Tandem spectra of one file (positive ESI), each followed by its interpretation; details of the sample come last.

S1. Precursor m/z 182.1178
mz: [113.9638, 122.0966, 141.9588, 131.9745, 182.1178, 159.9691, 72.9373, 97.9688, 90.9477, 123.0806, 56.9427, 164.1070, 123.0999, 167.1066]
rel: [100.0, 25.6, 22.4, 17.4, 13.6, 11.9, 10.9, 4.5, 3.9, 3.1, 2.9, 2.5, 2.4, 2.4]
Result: Tentative composition C10H16NO2+. The call may need more than this one scan. Much of the strong signal is not assigned to this ion. It comes off at 218 s.

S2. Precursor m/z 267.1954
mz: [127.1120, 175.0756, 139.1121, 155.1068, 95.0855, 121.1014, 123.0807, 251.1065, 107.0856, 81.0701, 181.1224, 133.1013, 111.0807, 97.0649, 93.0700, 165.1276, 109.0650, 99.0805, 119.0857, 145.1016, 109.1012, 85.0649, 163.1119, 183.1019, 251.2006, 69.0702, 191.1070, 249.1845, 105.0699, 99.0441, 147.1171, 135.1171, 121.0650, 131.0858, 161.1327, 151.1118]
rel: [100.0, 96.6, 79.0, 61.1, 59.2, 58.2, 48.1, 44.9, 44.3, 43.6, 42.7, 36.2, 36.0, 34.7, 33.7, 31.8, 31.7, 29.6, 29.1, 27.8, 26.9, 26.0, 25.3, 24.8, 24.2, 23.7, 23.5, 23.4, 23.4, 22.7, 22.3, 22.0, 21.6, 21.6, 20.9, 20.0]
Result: C16H27O3+; most likely C16H26O3 as [M+H]+. No structure assigned. It comes off at 222 s.
Assigned peaks: 69.0702 = C5H9+; 81.0701 = C6H9+; 85.0649 = C5H9O+; 93.0700 = C7H9+; 95.0855 = C7H11+; 97.0649 = C6H9O+; 99.0441 = C5H7O2+; 99.0805 = C6H11O+; 105.0699 = C8H9+; 107.0856 = C8H11+; 109.0650 = C7H9O+; 109.1012 = C8H13+; 111.0807 = C7H11O+; 119.0857 = C9H11+; 121.0650 = C8H9O+; 121.1014 = C9H13+; 123.0807 = C8H11O+; 127.1120 = C8H15O+; 131.0858 = C10H11+; 133.1013 = C10H13+; 135.1171 = C10H15+; 139.1121 = C9H15O+; 145.1016 = C11H13+; 147.1171 = C11H15+; 151.1118 = C10H15O+; 155.1068 = C9H15O2+; 161.1327 = C12H17+; 163.1119 = C11H15O+; 165.1276 = C11H17O+; 181.1224 = C11H17O2+ (C5H10O lost); 183.1019 = C10H15O3+ (C6H12 lost); 249.1845 = C16H25O2+ (H2O lost)

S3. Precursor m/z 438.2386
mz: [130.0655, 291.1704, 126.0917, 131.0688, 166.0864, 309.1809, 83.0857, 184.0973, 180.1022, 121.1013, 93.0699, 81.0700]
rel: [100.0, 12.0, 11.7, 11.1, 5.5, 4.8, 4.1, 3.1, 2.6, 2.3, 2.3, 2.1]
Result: C25H32N3O4+; most likely C25H31N3O4 as [M+H]+. No structure assigned. It comes off at 224 s.
Assigned peaks: 83.0857 = C6H11+; 126.0917 = C7H12NO+; 130.0655 = C9H8N+; 166.0864 = C9H12NO2+; 291.1704 = C16H23N2O3+; 309.1809 = C16H25N2O4+

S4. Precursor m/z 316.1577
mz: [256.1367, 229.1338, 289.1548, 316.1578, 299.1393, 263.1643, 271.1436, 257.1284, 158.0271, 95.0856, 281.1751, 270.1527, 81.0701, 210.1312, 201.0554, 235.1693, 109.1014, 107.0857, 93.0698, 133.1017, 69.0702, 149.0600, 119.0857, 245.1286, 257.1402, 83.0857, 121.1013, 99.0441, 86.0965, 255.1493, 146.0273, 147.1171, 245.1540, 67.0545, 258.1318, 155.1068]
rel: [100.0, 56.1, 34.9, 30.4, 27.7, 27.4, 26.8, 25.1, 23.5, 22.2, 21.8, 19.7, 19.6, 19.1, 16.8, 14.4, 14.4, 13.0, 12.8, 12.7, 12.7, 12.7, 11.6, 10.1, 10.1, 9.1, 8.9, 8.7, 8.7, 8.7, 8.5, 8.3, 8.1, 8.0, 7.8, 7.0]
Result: Mass differences fit CH2O2 to 270.1527, C2H4O2 to 256.1367. Small ions: 155.1068 C9H15O2+, 147.1171 C11H15+, 133.1017 C10H13+, 121.1013 C9H13+, 119.0857 C9H11+, 109.1014 C8H13+, 107.0857 C8H11+, 99.0441 C5H7O2+, 95.0856 C7H11+, 93.0698 C7H9+, 86.0965 C5H12N+, 83.0857 C6H11+, 81.0701 C6H9+, 69.0702 C5H9+, 67.0545 C5H7+. No formula scored well. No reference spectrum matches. It comes off at 225 s.

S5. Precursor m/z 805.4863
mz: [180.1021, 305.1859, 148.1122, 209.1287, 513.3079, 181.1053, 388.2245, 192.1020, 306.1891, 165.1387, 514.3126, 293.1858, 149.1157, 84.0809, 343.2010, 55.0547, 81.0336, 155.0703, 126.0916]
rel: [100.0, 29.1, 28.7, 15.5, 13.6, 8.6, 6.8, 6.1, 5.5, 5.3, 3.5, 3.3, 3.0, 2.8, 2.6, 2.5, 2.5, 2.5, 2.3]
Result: Small ions: 165.1387 C10H17N2+, 148.1122 C10H14N+. No formula scored well. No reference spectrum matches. It comes off at 237 s.

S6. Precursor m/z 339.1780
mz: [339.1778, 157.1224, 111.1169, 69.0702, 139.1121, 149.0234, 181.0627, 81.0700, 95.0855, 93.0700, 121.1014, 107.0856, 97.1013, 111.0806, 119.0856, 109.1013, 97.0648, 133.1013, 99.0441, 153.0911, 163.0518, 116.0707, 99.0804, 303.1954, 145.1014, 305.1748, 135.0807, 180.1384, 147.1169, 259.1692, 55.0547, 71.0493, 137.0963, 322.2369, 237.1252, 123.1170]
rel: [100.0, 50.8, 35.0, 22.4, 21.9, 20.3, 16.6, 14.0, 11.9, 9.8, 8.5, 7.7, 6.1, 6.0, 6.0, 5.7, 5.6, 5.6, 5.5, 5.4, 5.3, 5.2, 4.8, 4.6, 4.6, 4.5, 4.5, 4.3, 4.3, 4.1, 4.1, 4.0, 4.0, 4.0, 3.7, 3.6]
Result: Tentative composition C16H28NaO6+. Another ion of the same compound would help confirm this. It comes off at 248 s.
Assigned peaks: 55.0547 = C4H7+; 69.0702 = C5H9+; 71.0493 = C4H7O+; 81.0700 = C6H9+; 93.0700 = C7H9+; 95.0855 = C7H11+; 97.0648 = C6H9O+; 97.1013 = C7H13+; 99.0441 = C5H7O2+; 99.0804 = C6H11O+; 107.0856 = C8H11+; 109.1013 = C8H13+; 111.0806 = C7H11O+; 111.1169 = C8H15+; 119.0856 = C9H11+; 121.1014 = C9H13+; 123.1170 = C9H15+; 133.1013 = C10H13+; 135.0807 = C9H11O+; 137.0963 = C9H13O+; 139.1121 = C9H15O+; 145.1014 = C11H13+; 147.1169 = C11H15+; 149.0234 = C8H5O3+; 153.0911 = C9H13O2+; 157.1224 = C9H17O2+; 339.1778 = C16H28NaO6+ (precursor)

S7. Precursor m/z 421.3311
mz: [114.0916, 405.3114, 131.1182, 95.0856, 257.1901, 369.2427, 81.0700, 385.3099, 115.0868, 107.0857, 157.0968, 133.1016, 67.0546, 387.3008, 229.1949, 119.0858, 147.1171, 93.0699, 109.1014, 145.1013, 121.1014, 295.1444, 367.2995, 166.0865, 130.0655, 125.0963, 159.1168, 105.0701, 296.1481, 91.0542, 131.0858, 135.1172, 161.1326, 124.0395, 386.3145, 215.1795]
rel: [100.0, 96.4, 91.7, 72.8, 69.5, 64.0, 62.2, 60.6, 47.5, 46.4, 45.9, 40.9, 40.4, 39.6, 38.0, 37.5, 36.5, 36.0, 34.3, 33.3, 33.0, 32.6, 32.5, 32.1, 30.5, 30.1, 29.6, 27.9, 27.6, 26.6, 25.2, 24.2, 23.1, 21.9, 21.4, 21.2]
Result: Tentative composition C26H45O4+. A better scan would help confirm this. It comes off at 250 s.
Assigned peaks: 67.0546 = C5H7+; 81.0700 = C6H9+; 91.0542 = C7H7+; 93.0699 = C7H9+; 95.0856 = C7H11+; 105.0701 = C8H9+; 107.0857 = C8H11+; 109.1014 = C8H13+; 119.0858 = C9H11+; 121.1014 = C9H13+; 125.0963 = C8H13O+; 131.0858 = C10H11+; 133.1016 = C10H13+; 135.1172 = C10H15+; 145.1013 = C11H13+; 147.1171 = C11H15+; 159.1168 = C12H15+; 161.1326 = C12H17+; 215.1795 = C16H23+; 229.1949 = C17H25+; 367.2995 = C26H39O+ (3 H2O lost); 385.3099 = C26H41O2+ (2 H2O lost)

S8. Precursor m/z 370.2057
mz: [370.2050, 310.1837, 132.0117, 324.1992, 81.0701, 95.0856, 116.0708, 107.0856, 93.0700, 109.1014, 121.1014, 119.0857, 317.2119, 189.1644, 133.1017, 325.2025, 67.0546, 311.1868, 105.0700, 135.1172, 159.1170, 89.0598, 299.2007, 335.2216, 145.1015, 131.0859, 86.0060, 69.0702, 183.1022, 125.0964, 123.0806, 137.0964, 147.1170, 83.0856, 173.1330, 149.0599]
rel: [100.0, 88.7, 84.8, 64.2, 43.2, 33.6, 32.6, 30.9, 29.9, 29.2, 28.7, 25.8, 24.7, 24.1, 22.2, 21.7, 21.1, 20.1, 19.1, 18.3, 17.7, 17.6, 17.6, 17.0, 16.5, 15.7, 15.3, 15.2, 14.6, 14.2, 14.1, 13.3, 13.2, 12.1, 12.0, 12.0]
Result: C19H32NO4S+; most likely C19H31NO4S as [M+H]+. No structure assigned. Likely class: Carboxylic acids and derivatives. It comes off at 254 s.
Assigned peaks: 67.0546 = C5H7+; 69.0702 = C5H9+; 81.0701 = C6H9+; 83.0856 = C6H11+; 86.0060 = C3H4NS+; 93.0700 = C7H9+; 95.0856 = C7H11+; 105.0700 = C8H9+; 107.0856 = C8H11+; 109.1014 = C8H13+; 116.0708 = C5H10NO2+; 119.0857 = C9H11+; 121.1014 = C9H13+; 123.0806 = C8H11O+; 125.0964 = C8H13O+; 131.0859 = C10H11+; 132.0117 = C4H6NO2S+; 133.1017 = C10H13+; 135.1172 = C10H15+; 137.0964 = C9H13O+; 145.1015 = C11H13+; 147.1170 = C11H15+; 149.0599 = C9H9O2+; 159.1170 = C12H15+; 173.1330 = C13H17+; 183.1022 = C10H15O3+; 189.1644 = C14H21+; 310.1837 = C17H28NO2S+ (C2H4O2 lost); 324.1992 = C18H30NO2S+ (CH2O2 lost); 370.2050 = C19H32NO4S+ (precursor)

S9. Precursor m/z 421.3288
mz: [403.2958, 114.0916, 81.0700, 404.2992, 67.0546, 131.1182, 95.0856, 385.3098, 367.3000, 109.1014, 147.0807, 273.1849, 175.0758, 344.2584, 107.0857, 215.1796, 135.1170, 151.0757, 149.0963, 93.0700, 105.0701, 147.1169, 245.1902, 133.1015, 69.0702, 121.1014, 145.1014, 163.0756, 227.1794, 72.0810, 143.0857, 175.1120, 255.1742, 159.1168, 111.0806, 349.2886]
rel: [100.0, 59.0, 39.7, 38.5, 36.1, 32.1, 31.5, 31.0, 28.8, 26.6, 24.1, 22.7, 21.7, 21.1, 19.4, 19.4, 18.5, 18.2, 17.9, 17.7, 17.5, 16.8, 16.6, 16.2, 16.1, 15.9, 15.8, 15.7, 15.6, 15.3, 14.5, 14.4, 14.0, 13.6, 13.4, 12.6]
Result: Formula candidates: C22H41N6O2+ 0.64. The first would be C22H40N6O2 as [M+H]+. Assuming C22H41N6O2+: fragments: 273.1849 C18H25O2+, 245.1902 C17H25O+, 227.1794 C17H23+, 215.1796 C16H23+, 175.1120 C12H15O+, 175.0758 C11H11O2+, 163.0756 C10H11O2+, 159.1168 C12H15+, 151.0757 C9H11O2+, 149.0963 C10H13O+, 147.1169 C11H15+, 147.0807 C10H11O+, 145.1014 C11H13+, 143.0857 C11H11+, 135.1170 C10H15+, 133.1015 C10H13+, 131.1182 C6H15N2O+, 121.1014 C9H13+, 114.0916 C6H12NO+, 111.0806 C7H11O+, 109.1014 C8H13+, 107.0857 C8H11+, 105.0701 C8H9+, 95.0856 C7H11+, 93.0700 C7H9+, 81.0700 C6H9+, 72.0810 C4H10N+, 69.0702 C5H9+, 67.0546 C5H7+. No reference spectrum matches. It comes off at 271 s.

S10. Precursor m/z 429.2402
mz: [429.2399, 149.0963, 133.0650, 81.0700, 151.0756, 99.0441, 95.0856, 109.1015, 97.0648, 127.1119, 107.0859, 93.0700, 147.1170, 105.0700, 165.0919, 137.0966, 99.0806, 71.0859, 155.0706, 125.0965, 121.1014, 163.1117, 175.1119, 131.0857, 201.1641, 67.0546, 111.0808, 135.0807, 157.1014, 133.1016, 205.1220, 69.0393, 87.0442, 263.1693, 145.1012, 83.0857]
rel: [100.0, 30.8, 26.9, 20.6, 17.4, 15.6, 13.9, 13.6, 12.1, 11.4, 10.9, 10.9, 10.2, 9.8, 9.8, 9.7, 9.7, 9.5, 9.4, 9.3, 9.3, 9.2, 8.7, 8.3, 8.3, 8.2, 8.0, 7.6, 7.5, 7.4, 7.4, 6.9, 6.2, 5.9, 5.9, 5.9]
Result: Tentative composition C24H38KO4+. A better scan would help confirm this. It comes off at 279 s.
Assigned peaks: 67.0546 = C5H7+; 71.0859 = C5H11+; 81.0700 = C6H9+; 83.0857 = C6H11+; 87.0442 = C4H7O2+; 93.0700 = C7H9+; 95.0856 = C7H11+; 97.0648 = C6H9O+; 99.0441 = C5H7O2+; 99.0806 = C6H11O+; 105.0700 = C8H9+; 107.0859 = C8H11+; 109.1015 = C8H13+; 111.0808 = C7H11O+; 121.1014 = C9H13+; 125.0965 = C8H13O+; 127.1119 = C8H15O+; 131.0857 = C10H11+; 133.0650 = C9H9O+; 133.1016 = C10H13+; 135.0807 = C9H11O+; 137.0966 = C9H13O+; 145.1012 = C11H13+; 147.1170 = C11H15+; 149.0963 = C10H13O+; 151.0756 = C9H11O2+; 155.0706 = C8H11O3+; 157.1014 = C12H13+; 163.1117 = C11H15O+; 165.0919 = C10H13O2+; 175.1119 = C12H15O+; 201.1641 = C15H21+; 205.1220 = C13H17O2+; 429.2399 = C24H38KO4+ (precursor)

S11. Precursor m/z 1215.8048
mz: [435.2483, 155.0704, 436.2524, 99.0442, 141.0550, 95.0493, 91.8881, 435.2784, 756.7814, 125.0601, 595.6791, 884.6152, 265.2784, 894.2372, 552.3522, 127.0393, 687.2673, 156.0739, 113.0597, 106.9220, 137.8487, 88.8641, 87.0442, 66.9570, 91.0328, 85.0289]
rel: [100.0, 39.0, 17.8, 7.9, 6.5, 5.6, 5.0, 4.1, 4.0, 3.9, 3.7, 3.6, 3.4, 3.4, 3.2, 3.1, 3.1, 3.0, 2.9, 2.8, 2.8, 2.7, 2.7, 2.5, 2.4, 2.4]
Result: Small ions: 155.0704 C8H11O3+, 141.0550 C7H9O3+, 99.0442 C5H7O2+, 95.0493 C6H7O+. No formula scored well. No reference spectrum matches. It comes off at 281 s.

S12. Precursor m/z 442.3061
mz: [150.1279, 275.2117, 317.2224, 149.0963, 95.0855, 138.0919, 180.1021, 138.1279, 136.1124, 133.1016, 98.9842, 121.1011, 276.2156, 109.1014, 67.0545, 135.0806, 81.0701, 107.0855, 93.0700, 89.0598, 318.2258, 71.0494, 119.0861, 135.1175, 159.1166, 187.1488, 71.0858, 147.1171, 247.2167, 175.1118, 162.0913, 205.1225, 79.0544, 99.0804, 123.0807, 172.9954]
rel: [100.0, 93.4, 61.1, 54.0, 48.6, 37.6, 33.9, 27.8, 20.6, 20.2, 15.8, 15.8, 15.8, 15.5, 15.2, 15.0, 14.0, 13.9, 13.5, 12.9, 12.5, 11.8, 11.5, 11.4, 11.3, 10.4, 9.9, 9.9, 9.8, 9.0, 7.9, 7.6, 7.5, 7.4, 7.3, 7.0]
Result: C26H40N3O3+; most likely C26H39N3O3 as [M+H]+. No structure assigned. It comes off at 291 s.
Assigned peaks: 67.0545 = C5H7+; 71.0494 = C4H7O+; 71.0858 = C5H11+; 79.0544 = C6H7+; 81.0701 = C6H9+; 93.0700 = C7H9+; 95.0855 = C7H11+; 99.0804 = C6H11O+; 107.0855 = C8H11+; 109.1014 = C8H13+; 119.0861 = C9H11+; 121.1011 = C9H13+; 123.0807 = C8H11O+; 133.1016 = C10H13+; 135.0806 = C9H11O+; 135.1175 = C10H15+; 136.1124 = C9H14N+; 138.0919 = C8H12NO+; 138.1279 = C9H16N+; 147.1171 = C11H15+; 149.0963 = C10H13O+; 150.1279 = C10H16N+; 159.1166 = C12H15+; 162.0913 = C10H12NO+; 175.1118 = C12H15O+; 180.1021 = C10H14NO2+; 187.1488 = C14H19+; 205.1225 = C13H17O2+; 247.2167 = C16H27N2+; 275.2117 = C17H27N2O+; 317.2224 = C19H29N2O2+

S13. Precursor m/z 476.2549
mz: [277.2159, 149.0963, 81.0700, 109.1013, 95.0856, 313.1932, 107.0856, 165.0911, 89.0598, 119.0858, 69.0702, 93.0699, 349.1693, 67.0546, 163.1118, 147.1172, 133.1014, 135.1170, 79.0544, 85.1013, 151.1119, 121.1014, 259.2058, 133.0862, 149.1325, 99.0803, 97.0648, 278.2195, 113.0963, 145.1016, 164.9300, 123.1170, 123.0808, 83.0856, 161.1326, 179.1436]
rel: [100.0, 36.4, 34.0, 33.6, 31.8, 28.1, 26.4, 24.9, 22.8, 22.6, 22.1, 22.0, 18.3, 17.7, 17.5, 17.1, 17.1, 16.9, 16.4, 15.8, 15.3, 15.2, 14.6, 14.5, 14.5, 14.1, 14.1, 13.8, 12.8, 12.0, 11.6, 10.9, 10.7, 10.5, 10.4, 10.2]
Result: Small ions: 163.1118 C11H15O+, 161.1326 C12H17+, 151.1119 C10H15O+, 149.1325 C11H17+, 149.0963 C10H13O+, 147.1172 C11H15+, 145.1016 C11H13+, 135.1170 C10H15+, 133.1014 C10H13+, 133.0862 C6H13O3+, 123.1170 C9H15+, 123.0808 C8H11O+, 121.1014 C9H13+, 119.0858 C9H11+, 113.0963 C7H13O+, 109.1013 C8H13+, 107.0856 C8H11+, 99.0803 C6H11O+, 97.0648 C6H9O+, 95.0856 C7H11+, 93.0699 C7H9+, 89.0598 C4H9O2+, 85.1013 C6H13+, 83.0856 C6H11+, 81.0700 C6H9+, 79.0544 C6H7+, 69.0702 C5H9+, 67.0546 C5H7+. No formula scored well. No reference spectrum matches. It comes off at 292 s.

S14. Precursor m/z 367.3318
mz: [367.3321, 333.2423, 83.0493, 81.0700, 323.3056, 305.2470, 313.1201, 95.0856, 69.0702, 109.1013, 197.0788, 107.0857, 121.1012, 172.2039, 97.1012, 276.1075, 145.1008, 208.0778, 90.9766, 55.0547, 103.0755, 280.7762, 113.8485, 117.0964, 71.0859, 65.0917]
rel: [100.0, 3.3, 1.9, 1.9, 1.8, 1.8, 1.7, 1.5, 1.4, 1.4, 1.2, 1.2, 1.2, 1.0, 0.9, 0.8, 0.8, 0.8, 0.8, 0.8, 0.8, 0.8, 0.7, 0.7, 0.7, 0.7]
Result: Tentative composition C22H43N2O2+. Another ion of the same compound would help confirm this. It comes off at 312 s.
Assigned peaks: 55.0547 = C4H7+; 69.0702 = C5H9+; 71.0859 = C5H11+; 81.0700 = C6H9+; 83.0493 = C5H7O+; 95.0856 = C7H11+; 97.1012 = C7H13+; 103.0755 = C5H11O2+; 107.0857 = C8H11+; 109.1013 = C8H13+; 121.1012 = C9H13+; 145.1008 = C11H13+; 323.3056 = C20H39N2O+ (C2H4O lost); 367.3321 = C22H43N2O2+ (precursor)

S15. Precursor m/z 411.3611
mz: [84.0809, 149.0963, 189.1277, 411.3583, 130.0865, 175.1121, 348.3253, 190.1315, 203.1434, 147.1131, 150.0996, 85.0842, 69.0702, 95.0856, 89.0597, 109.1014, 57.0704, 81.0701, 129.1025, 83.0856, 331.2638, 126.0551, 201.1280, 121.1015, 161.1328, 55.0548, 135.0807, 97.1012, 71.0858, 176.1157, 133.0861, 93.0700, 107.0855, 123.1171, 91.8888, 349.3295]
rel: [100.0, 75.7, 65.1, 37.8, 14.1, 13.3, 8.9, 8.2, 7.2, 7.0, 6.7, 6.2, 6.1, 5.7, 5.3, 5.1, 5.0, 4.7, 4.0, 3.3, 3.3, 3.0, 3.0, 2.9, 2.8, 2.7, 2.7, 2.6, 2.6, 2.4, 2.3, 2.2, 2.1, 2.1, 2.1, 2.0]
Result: Small ions: 149.0963 C10H13O+, 147.1131 C6H15N2O2+, 130.0865 C6H12NO2+, 109.1014 C8H13+, 95.0856 C7H11+, 89.0597 C4H9O2+, 84.0809 C5H10N+, 69.0702 C5H9+, 57.0704 C4H9+. No formula scored well. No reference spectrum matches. It comes off at 315 s.

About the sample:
Organism or sample type: Homo sapiens
Mass spectrometer: Q Exactive
Study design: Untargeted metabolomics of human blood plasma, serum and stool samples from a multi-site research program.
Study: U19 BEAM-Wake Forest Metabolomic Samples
Tags: Serum, Plasma, Fecal
